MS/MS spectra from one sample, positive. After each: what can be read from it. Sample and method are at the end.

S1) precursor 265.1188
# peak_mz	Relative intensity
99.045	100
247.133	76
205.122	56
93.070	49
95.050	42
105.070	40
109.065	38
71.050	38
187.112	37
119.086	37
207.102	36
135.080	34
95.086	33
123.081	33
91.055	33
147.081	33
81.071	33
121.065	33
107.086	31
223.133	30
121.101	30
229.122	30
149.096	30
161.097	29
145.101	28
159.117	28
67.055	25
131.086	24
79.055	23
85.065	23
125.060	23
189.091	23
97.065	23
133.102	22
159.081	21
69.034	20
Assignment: [M+H]+ of C13H16N2O4, probably Phenylacetylglutamine, NC(=O)CCC(NC(=O)Cc1ccccc1)C(=O)O. Likely class: Carboxylic acids and derivatives. This scan alone may not settle the call. Retention time: 3.2 min.
Possible structures for C13H16N2O4 [M+H]+ (probability): 0.73 Phenylacetylglutamine, NC(=O)CCC(NC(=O)Cc1ccccc1)C(=O)O | 0.04 (2-phenylacetyl) (2S)-2,5-diamino-5-oxopentanoate, NC(=O)CCC(N)C(=O)OC(=O)Cc1ccccc1 | 0.23 other
Assigned peaks: 67.055 C5H7+ | 69.034 C4H5O+ | 71.050 C4H7O+ | 79.055 C6H7+ (*c1ccccc1) | 81.071 C6H9+ | 85.065 C5H9O+ | 91.055 C7H7+ benzyl/tropylium | 93.070 C7H9+ (*Cc1ccccc1) | 95.050 C6H7O+ | 95.086 C7H11+ | 97.065 C6H9O+ | 99.045 C5H7O2+ | 105.070 C8H9+ | 107.086 C8H11+ | 109.065 C7H9O+ | 119.086 C9H11+ | 121.065 C8H9O+ (*C(=O)Cc1ccccc1) | 121.101 C9H13+ | 123.081 C8H11O+ | 125.060 C7H9O2+ | 131.086 C10H11+ | 133.102 C10H13+ | 135.080 C9H11O+ | 145.101 C11H13+ | 147.081 C10H11O+ | 149.096 C10H13O+ | 159.081 C11H11O+ | 159.117 C12H15+ | 161.097 C11H13O+ | 189.091 C12H13O2+ loss of CH4N2O2 | 207.102 C12H15O3+ loss of CH2N2O

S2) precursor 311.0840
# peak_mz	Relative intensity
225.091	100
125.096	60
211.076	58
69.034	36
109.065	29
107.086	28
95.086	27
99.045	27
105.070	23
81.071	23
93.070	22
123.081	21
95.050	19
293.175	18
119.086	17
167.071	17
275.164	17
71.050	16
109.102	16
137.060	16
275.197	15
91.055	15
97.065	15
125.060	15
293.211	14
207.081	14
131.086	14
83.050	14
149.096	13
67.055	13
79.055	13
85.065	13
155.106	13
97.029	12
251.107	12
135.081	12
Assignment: Fragments with one fitting formula: 131.086 C10H11+, 119.086 C9H11+, 109.102 C8H13+, 107.086 C8H11+, 105.070 C8H9+, 97.029 C5H5O2+, 95.086 C7H11+, 95.050 C6H7O+, 93.070 C7H9+, 91.055 C7H7+, 85.065 C5H9O+, 83.050 C5H7O+, 81.071 C6H9+, 79.055 C6H7+, 71.050 C4H7O+, 69.034 C4H5O+, 67.055 C5H7+. Ranked ion formulas (unconfirmed): C18H16O3P+ (score 0.47, explains 92%); C19H16ClO2+ (score 0.09, explains 88%). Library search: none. Retention time: 3.2 min.

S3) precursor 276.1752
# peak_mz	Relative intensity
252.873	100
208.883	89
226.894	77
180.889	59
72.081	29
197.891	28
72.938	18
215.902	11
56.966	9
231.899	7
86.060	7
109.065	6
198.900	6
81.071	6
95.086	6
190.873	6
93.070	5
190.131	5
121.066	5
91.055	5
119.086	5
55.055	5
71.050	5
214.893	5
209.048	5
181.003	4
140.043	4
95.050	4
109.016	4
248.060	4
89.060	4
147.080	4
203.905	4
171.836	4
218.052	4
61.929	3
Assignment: Ion formula probably C20H22N+. Some main peaks are unassigned, so the spectrum may be mixed. Retention time: 3.2 min.

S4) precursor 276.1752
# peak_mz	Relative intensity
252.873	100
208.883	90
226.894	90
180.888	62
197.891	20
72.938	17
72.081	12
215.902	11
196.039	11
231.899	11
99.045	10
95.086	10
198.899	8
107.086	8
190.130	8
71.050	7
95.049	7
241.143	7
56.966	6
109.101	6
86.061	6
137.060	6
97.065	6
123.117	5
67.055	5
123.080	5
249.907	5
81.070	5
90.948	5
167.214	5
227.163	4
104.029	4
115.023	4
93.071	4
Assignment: Fragments with one fitting formula: 123.117 C9H15+, 109.101 C8H13+, 99.045 C5H7O2+, 95.086 C7H11+, 86.061 C4H8NO+, 81.070 C6H9+, 72.081 C4H10N+, 71.050 C4H7O+, 67.055 C5H7+. Formula: undetermined. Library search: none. Retention time: 3.2 min.

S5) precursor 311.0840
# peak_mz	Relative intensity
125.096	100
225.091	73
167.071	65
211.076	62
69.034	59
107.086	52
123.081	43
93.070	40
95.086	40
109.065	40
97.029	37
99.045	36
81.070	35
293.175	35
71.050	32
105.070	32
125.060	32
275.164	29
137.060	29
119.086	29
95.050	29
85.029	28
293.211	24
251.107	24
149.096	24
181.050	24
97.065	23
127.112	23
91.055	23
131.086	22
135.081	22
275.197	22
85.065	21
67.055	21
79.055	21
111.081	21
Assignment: Fragments with one fitting formula: 131.086 C10H11+, 119.086 C9H11+, 107.086 C8H11+, 105.070 C8H9+, 97.029 C5H5O2+, 95.086 C7H11+, 95.050 C6H7O+, 93.070 C7H9+, 91.055 C7H7+, 85.065 C5H9O+, 85.029 C4H5O2+, 81.070 C6H9+, 79.055 C6H7+, 71.050 C4H7O+, 69.034 C4H5O+, 67.055 C5H7+. Ranked ion formulas (unconfirmed): C18H16O3P+ (score 0.41, explains 91%). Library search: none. Retention time: 3.2 min.

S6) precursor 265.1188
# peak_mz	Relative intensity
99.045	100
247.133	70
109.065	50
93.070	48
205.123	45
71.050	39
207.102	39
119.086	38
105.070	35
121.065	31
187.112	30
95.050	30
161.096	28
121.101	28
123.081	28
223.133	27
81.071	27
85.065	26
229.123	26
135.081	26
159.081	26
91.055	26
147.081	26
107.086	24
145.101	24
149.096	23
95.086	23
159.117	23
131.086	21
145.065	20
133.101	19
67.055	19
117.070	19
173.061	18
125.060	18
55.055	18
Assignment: [M+H]+ of C13H16N2O4, probably Phenylacetylglutamine, NC(=O)CCC(NC(=O)Cc1ccccc1)C(=O)O. Likely class: Carboxylic acids and derivatives. This scan alone may not settle the call. Retention time: 3.2 min.
Possible structures for C13H16N2O4 [M+H]+ (probability): 0.75 Phenylacetylglutamine, NC(=O)CCC(NC(=O)Cc1ccccc1)C(=O)O | 0.03 (2-phenylacetyl) (2S)-2,5-diamino-5-oxopentanoate, NC(=O)CCC(N)C(=O)OC(=O)Cc1ccccc1 | 0.22 other
Assigned peaks: 55.055 C4H7+ | 67.055 C5H7+ | 71.050 C4H7O+ | 81.071 C6H9+ | 85.065 C5H9O+ | 91.055 C7H7+ benzyl/tropylium | 93.070 C7H9+ (*Cc1ccccc1) | 95.050 C6H7O+ | 95.086 C7H11+ | 99.045 C5H7O2+ | 105.070 C8H9+ | 107.086 C8H11+ | 109.065 C7H9O+ | 117.070 C9H9+ | 119.086 C9H11+ | 121.065 C8H9O+ (*C(=O)Cc1ccccc1) | 121.101 C9H13+ | 123.081 C8H11O+ | 125.060 C7H9O2+ | 131.086 C10H11+ | 133.101 C10H13+ | 135.081 C9H11O+ | 145.065 C10H9O+ | 145.101 C11H13+ | 147.081 C10H11O+ | 149.096 C10H13O+ | 159.081 C11H11O+ | 159.117 C12H15+ | 161.096 C11H13O+ | 173.061 C11H9O2+ loss of C2H8N2O2 | 207.102 C12H15O3+ loss of CH2N2O

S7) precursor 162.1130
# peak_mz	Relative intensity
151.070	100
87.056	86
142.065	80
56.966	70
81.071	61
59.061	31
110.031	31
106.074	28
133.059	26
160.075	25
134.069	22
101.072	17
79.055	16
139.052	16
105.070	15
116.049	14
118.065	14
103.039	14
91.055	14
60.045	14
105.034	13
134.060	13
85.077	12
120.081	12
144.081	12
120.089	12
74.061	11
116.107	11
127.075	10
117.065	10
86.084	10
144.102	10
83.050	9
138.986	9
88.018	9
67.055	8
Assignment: Ion formula probably C7H16NO3+. Some main peaks are unassigned, so the spectrum may be mixed. Retention time: 3.2 min.

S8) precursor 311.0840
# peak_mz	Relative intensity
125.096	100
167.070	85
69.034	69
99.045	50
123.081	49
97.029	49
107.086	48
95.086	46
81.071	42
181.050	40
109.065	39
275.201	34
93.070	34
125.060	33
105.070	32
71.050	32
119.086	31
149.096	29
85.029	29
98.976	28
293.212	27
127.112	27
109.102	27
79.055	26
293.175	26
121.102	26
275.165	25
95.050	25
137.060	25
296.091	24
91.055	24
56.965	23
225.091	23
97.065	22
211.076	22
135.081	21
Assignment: Ranked ion formulas (unconfirmed): C18H16O3P+ (score 0.63, explains 87%). If right, neutral C18H15O3P, [M+H]+. Assuming C18H16O3P+: assigned ions: 119.086 C9H11+, 107.086 C8H11+, 105.070 C8H9+, 93.070 C7H9+, 91.055 C7H7+, 81.071 C6H9+, 79.055 C6H7+. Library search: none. Retention time: 3.2 min.

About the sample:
Source given for the study: chemicals
Instrument: Q Exactive Plus
Sample metadata: time: 45 min; setting: Floor surface; material: phenylacetyl L-glutamine; dose: 50 uM
Study: Swabbing Project Massive Documents data
Tags: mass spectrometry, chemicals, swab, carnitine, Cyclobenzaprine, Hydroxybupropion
